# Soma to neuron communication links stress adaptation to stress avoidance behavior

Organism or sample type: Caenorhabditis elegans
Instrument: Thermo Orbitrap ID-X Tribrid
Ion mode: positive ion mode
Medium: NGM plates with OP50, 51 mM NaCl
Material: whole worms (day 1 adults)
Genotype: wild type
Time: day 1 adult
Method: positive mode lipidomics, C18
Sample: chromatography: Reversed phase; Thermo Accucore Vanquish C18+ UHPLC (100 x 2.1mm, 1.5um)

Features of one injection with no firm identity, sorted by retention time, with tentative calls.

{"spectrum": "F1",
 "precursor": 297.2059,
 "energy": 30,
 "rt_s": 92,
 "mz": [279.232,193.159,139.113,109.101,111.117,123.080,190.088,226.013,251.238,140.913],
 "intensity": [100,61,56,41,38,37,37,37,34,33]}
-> Ion formula probably C17H29O4+. A better scan would help confirm this. Some main peaks are unassigned, so the spectrum may be mixed. The spectrum may be mixed.

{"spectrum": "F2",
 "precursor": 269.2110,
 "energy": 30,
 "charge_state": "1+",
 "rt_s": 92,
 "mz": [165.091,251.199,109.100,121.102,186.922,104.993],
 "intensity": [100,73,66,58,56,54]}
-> Ion formula probably C16H29O3+. The spectrum may be mixed.

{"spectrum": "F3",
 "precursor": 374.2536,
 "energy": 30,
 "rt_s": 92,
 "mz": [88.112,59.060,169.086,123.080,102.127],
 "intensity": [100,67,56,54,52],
 "ann": ["C5H14N+","","C9H13O3+","C8H11O+","C6H16N+"]}
-> Ion formula probably C19H36NO6+. A better scan would help confirm this. (p = 0.89) The spectrum may be mixed.
